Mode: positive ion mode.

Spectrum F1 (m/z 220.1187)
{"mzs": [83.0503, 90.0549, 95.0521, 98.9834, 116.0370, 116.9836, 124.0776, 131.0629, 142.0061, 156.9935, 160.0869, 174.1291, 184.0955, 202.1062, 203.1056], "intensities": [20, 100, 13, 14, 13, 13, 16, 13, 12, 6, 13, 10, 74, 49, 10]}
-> Formula candidates: C9H18NO5+ (score 0.71, explains 38%). Top candidate: [M+H]+ of C9H17NO5. Under C9H18NO5+: fragments: 202.1062 C9H16NO4+, 184.0955 C9H14NO3+, 90.0549 C3H8NO2+. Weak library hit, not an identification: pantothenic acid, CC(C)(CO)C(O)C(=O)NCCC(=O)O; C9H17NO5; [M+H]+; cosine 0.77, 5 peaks. tR 35 s.

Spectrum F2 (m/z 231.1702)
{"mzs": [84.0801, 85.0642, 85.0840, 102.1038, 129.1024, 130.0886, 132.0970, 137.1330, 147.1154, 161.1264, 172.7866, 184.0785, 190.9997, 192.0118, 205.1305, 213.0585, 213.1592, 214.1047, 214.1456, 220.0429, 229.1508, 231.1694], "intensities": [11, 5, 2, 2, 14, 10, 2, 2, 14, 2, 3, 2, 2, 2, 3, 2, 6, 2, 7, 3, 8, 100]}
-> Likely formula C11H22N2O3 ([M+H]+, ion C11H23N2O3+). tR 39 s.

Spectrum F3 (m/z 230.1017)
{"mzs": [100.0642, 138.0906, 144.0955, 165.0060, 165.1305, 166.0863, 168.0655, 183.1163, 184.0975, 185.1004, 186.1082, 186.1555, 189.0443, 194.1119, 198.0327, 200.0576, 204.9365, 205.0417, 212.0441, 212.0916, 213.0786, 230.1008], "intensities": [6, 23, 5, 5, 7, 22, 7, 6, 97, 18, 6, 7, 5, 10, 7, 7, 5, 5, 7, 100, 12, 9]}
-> Likely formula C10H15NO5 ([M+H]+, ion C10H16NO5+). A better scan would help confirm this. Confidence 0.82. tR 48 s.
Peaks:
- m/z 138.0906 C8H12NO+ loss of C2H4O4
- m/z 166.0863 C9H12NO2+ loss of CH2O2 + H2O
- m/z 168.0655 C8H10NO3+ loss of C2H6O2
- m/z 212.0916 C10H14NO4+ loss of H2O
- m/z 230.1008 C10H16NO5+ precursor
Candidates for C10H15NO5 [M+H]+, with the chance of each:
- 2-(2-oxopiperidin-1-yl)pentanedioic acid, O=C(O)CCC(C(=O)O)N1CCCCC1=O: 0.40
- CC(C)C(C(=O)O)N1C(=O)CCC1C(=O)O (in silico): 0.08
- not listed: 0.52

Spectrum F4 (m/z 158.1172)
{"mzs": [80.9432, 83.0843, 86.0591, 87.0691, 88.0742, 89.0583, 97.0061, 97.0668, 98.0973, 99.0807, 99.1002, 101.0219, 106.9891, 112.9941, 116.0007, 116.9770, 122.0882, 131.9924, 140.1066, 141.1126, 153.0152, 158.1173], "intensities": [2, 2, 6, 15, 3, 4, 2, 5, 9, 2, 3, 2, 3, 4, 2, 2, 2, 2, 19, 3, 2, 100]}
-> Ion formula C8H16NO2+; adduct and structure open. A better scan would help confirm this. tR 50 s.

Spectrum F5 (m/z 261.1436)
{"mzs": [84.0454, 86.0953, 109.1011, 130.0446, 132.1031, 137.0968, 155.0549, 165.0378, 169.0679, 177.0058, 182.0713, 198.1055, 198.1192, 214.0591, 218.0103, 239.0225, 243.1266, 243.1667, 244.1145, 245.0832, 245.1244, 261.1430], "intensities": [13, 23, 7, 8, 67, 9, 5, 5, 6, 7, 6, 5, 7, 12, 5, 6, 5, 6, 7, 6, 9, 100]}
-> Ion formula C11H21N2O5+; adduct and structure open. A better scan would help confirm this. tR 60 s.

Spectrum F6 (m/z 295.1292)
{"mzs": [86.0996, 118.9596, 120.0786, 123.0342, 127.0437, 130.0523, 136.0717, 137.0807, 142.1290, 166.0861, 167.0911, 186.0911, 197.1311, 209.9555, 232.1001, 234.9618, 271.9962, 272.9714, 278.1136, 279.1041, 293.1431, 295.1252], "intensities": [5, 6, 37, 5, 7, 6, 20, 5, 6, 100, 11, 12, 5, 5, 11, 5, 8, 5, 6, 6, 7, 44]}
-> [M+H]+ of C14H18N2O5; best candidate, uncertain: Glutamylphenylalanine, NC(CCC(=O)NC(Cc1ccccc1)C(=O)O)C(=O)O. Likely class: Carboxylic acids and derivatives. Confidence 0.58. tR 80 s.
Peaks:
- m/z 137.0807 C5H13O4+ loss of C9H6N2O
- m/z 166.0861 C9H12NO2+ loss of C5H7NO3
- m/z 186.0911 C12H12NO+ loss of C2H7NO4
- m/z 295.1252 C14H19N2O5+ precursor
Candidates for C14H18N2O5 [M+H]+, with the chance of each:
- Glutamylphenylalanine, NC(CCC(=O)NC(Cc1ccccc1)C(=O)O)C(=O)O: 0.58
- not listed: 0.42

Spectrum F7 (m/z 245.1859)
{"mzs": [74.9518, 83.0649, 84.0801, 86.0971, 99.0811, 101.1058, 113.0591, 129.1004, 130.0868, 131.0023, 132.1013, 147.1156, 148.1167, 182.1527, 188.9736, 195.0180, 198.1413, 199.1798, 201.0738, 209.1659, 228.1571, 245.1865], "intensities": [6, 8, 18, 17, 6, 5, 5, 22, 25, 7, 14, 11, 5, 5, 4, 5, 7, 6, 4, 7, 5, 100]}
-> [M+H]+ of C12H24N2O3; a weak lead is Leucylleucine, CC(C)CC(N)C(=O)NC(CC(C)C)C(=O)O or something close to it. A better scan would help confirm this. Confidence 0.64. tR 98 s.
Peaks:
- m/z 84.0801 C5H10N+ loss of C7H15NO3
- m/z 86.0971 C5H12N+ loss of C7H13NO3
- m/z 113.0591 C6H9O2+ loss of C6H16N2O
- m/z 130.0868 C6H12NO2+ loss of C6H13NO
- m/z 132.1013 C6H14NO2+ loss of C6H11NO
- m/z 147.1156 C11H15+ loss of CH10N2O3
- m/z 182.1527 C11H20NO+ loss of CH5NO2
- m/z 199.1798 C11H23N2O+ loss of CH2O2
- m/z 228.1571 C12H22NO3+ loss of NH3
- m/z 245.1865 C12H25N2O3+ precursor
Candidates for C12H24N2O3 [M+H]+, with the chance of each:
- Leucylleucine, CC(C)CC(N)C(=O)NC(CC(C)C)C(=O)O: 0.11
- Isoleucylisoleucine, CCC(C)C(N)C(=O)NC(C(=O)O)C(C)CC: 0.05
- H-Leu-Ile-OH, CCC(C)C(NC(=O)C(N)CC(C)C)C(=O)O: 0.05
- H-Ile-Leu-OH, CCC(C)C(N)C(=O)NC(CC(C)C)C(=O)O: 0.03
- not listed: 0.76

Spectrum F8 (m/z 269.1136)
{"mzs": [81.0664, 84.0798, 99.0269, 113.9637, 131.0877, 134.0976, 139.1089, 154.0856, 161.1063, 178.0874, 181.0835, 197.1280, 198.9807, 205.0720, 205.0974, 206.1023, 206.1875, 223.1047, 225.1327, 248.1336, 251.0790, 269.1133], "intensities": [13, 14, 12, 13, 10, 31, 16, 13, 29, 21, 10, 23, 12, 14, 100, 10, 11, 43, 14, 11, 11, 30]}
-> Tentative composition C12H17N2O5+. tR 106 s.

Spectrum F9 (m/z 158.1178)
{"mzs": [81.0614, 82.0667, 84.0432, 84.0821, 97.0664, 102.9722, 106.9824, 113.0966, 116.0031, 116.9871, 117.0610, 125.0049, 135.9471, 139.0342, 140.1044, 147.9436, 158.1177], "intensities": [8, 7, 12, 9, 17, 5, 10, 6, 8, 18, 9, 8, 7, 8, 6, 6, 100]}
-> Likely formula C8H15NO2 ([M+H]+, ion C8H16NO2+). tR 124 s.

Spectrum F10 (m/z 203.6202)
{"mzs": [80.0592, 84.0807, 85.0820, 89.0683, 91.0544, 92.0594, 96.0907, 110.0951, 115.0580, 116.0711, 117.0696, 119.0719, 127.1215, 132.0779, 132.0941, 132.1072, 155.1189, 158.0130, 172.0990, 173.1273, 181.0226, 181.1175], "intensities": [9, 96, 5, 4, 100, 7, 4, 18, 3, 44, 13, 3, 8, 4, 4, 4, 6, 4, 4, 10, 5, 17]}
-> No formula scored well. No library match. tR 128 s.

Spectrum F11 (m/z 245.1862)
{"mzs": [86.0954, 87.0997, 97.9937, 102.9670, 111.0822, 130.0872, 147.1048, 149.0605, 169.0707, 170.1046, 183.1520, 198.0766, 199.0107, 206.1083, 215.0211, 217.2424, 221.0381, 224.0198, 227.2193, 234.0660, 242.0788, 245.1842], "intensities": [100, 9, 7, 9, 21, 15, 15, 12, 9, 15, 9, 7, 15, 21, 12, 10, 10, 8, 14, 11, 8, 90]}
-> Likely formula C12H24N2O3 ([M+H]+, ion C12H25N2O3+). Confidence 0.81. tR 131 s.
Peaks:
- m/z 86.0954 C5H12N+ loss of C7H13NO3
- m/z 147.1048 C10H13N+•
- m/z 245.1842 C12H25N2O3+ precursor
Candidates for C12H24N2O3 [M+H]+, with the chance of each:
- Leucylleucine, CC(C)CC(N)C(=O)NC(CC(C)C)C(=O)O: 0.09
- H-Leu-Ile-OH, CCC(C)C(NC(=O)C(N)CC(C)C)C(=O)O: 0.04
- not listed: 0.87

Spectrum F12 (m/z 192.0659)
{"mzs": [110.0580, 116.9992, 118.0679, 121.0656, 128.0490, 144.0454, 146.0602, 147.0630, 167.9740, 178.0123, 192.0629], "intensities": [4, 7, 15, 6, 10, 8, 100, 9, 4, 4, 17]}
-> Likely formula C10H9NO3 ([M+H]+, ion C10H10NO3+). A better scan would help confirm this. Confidence 0.93. tR 134 s.
Peaks:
- m/z 128.0490 C9H6N+ loss of CH2O2 + H2O
- m/z 146.0602 C9H8NO+ loss of CH2O2
- m/z 192.0629 C10H10NO3+ precursor
Candidates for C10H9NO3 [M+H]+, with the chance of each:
- (2-oxo-2,3-dihydro-1H-indol-3-yl)acetic acid, O=C(O)CC1C(O)=Nc2ccccc21: 0.20
- 3-oxo-2,4-dihydro-1H-quinoline-2-carboxylic acid, O=C(O)C1Nc2ccccc2CC1=O: 0.06
- 2-oxo-1,2,3,4-tetrahydroquinoline-4-carboxylic acid, O=C(O)C1CC(O)=Nc2ccccc21: 0.03
- 5-hydroxyindole-3-acetic acid, O=C(O)Cc1c[nH]c2ccc(O)cc12: 0.03
- not listed: 0.68

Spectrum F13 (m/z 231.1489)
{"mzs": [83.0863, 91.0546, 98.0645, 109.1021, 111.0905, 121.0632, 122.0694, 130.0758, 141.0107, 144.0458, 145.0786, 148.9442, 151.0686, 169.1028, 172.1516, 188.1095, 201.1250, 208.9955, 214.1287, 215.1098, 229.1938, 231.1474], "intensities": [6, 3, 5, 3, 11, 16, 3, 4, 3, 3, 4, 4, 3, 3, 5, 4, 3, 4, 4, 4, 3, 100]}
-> Tentative composition C14H19N2O+. This spectrum alone may not be enough to confirm it. tR 142 s.

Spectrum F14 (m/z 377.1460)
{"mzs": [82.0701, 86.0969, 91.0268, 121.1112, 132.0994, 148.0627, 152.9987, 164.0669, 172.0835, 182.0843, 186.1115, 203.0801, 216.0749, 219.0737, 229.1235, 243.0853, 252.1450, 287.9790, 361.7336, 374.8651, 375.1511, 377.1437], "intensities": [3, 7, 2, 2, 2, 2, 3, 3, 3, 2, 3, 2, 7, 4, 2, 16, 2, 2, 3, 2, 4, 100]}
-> [M+H]+ of C17H20N4O6; best candidate, uncertain: Riboflavin, Cc1cc2nc3c(=O)[nH]c(=O)nc-3n(CC(O)C(O)C(O)CO)c2cc1C. Confidence 0.58. tR 142 s.
Peaks:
- m/z 86.0969 C5H12N+
- m/z 148.0627 C8H8N2O+•
- m/z 164.0669 C4H10N3O4+
- m/z 182.0843 C12H10N2+•
- m/z 186.1115 C9H16NO3+ loss of C8H5N3O3
- m/z 203.0801 C11H11N2O2+ loss of C6H10N2O4
- m/z 216.0749 C11H10N3O2+ loss of C6H11NO4
- m/z 377.1437 C17H21N4O6+ precursor
Candidates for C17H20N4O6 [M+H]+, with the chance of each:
- Riboflavin, Cc1cc2nc3c(=O)[nH]c(=O)nc-3n(CC(O)C(O)C(O)CO)c2cc1C: 0.58
- Cc1ccc2c(nc3c(=O)[nH]c(=O)nc-3n2CC(O)C(O)C(O)CO)c1C: 0.09
- Cc1ccc2nc3c(=O)[nH]c(=O)nc-3n(CC(O)C(O)C(O)CO)c2c1C: 0.03
- not listed: 0.30

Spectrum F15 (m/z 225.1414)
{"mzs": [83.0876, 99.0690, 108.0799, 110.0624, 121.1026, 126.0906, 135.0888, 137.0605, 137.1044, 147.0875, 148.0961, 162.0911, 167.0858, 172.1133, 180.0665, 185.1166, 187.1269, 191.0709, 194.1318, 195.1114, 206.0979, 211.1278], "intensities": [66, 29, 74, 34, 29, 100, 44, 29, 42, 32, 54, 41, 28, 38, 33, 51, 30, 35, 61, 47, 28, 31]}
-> Small ions: 108.0799 C7H10N+. No formula scored well. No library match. tR 149 s.

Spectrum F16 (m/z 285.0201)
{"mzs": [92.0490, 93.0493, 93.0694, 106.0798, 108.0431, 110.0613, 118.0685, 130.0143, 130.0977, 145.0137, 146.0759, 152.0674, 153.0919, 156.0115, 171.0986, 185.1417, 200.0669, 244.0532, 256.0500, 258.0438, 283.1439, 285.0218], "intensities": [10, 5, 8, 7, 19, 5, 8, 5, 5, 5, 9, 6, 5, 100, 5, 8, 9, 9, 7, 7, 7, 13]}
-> [M+H]+ of C10H9ClN4O2S; a weak lead is Sulfaclozine, Nc1ccc(S(=O)(=O)Nc2cncc(Cl)n2)cc1 or something close to it. Confidence 0.58. tR 151 s.
Peaks:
- m/z 92.0490 C6H6N+ loss of C4H4ClN3O2S
- m/z 93.0694 C7H9+ loss of C3HClN4O2S
- m/z 156.0115 C6H6NO2S+ loss of C4H4ClN3
- m/z 285.0218 C10H10ClN4O2S+ precursor
Candidates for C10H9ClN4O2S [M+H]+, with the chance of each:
- Sulfachloropyridazine, Nc1ccc(S(=O)(=O)Nc2ccc(Cl)nn2)cc1: 0.30
- Sulfaclozine, Nc1ccc(S(=O)(=O)Nc2cncc(Cl)n2)cc1: 0.24
- not listed: 0.46

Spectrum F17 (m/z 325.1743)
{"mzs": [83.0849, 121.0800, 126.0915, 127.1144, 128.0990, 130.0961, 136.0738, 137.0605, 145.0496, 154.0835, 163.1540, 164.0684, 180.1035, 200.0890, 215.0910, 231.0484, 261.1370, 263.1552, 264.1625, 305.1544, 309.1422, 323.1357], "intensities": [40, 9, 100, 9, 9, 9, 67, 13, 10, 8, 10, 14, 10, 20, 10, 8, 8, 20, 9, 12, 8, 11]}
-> Tentative composition C16H25N2O5+. A better scan would help confirm this. tR 154 s.

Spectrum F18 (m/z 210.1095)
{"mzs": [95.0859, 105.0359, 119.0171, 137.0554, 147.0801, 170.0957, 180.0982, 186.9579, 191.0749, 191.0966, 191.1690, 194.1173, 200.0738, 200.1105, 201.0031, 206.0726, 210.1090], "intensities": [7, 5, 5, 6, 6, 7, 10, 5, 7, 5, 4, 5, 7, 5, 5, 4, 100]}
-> Tentative composition C9H17NNaO3+. A better scan would help confirm this. tR 155 s.

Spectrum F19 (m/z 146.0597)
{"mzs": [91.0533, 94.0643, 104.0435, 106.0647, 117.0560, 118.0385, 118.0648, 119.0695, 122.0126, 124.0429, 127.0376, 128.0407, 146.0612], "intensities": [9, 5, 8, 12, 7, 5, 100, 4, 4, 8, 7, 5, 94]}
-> Neutral losses: CO to 118.0648. Formula candidates: C9H8NO+ (score 0.95, explains 56%). Under C9H8NO+: peaks explained: 118.0648 C8H8N+, 91.0533 C7H7+. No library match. tR 156 s.

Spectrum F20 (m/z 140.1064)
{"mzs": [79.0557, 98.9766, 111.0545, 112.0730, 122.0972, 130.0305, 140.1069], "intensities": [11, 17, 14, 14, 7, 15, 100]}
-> Tentative composition C8H14NO+. A better scan would help confirm this. tR 156 s.

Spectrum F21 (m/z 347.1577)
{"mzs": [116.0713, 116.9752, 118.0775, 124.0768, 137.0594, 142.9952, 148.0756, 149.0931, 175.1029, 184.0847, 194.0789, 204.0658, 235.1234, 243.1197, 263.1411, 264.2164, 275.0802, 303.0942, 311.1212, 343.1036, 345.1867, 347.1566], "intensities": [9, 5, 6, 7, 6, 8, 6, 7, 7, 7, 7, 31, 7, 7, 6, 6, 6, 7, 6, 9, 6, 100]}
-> Tentative composition C16H24N2NaO5+. Another ion of the same compound would help confirm this. Confidence 0.70. tR 157 s.
Peaks:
- m/z 118.0775 C9H10+•
- m/z 137.0594 C8H9O2+
- m/z 142.9952 C3H4NaO5+
- m/z 148.0756 C9H10NO+ loss of C7H14NNaO4
- m/z 149.0931 C8H14NaO+ loss of C8H10N2O4
- m/z 194.0789 C8H13NNaO3+ loss of C8H11NO2
- m/z 204.0658 C11H10NO3+ loss of C5H14NNaO2
- m/z 243.1197 C10H20NaO5+ loss of C6H4N2
- m/z 303.0942 C13H16N2NaO5+ loss of C3H8
- m/z 347.1566 C16H24N2NaO5+ precursor

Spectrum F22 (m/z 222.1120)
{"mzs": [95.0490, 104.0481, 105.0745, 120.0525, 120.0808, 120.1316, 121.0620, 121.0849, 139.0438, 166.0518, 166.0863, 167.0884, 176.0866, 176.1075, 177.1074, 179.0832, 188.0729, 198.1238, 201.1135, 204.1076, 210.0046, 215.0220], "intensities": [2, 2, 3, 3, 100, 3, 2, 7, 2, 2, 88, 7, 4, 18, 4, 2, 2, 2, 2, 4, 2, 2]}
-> Likely formula C12H15NO3 ([M+H]+, ion C12H16NO3+). A better scan would help confirm this. Confidence 0.88. tR 160 s.
Peaks:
- m/z 120.0808 C8H10N+ loss of C4H6O3
- m/z 166.0863 C9H12NO2+ loss of C3H4O
- m/z 176.1075 C11H14NO+ loss of CH2O2

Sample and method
Source: Homo sapiens
Mass spectrometer: maXis
Run details: clinical group: healthy; extract: methanol-water (1:1); material: feces; method: reverse phase C18, ESI positive, maXis II
Data set: twin study
Keywords: fecal, NAFLD, twins
